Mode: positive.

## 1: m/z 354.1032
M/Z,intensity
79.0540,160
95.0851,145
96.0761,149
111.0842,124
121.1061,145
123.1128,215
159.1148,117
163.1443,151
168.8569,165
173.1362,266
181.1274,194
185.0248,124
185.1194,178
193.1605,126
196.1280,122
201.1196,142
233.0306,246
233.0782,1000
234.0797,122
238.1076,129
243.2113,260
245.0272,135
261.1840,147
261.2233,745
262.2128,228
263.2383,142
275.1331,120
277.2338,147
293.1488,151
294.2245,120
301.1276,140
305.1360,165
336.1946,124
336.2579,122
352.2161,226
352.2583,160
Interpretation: Tentative composition C18H18NaO6+. What was isolated is the M+1 isotope of that ion. RT 337 s.

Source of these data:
Organism or sample type: Homo sapiens
MS platform: maXis
Study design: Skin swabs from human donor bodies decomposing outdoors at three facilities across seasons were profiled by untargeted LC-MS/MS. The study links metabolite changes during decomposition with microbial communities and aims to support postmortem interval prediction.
Treatment: decomposition of donor body outdoors
Method: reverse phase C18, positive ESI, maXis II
Clinical group: deceased
Extract: 80% methanol
Material: skin swab
Dataset: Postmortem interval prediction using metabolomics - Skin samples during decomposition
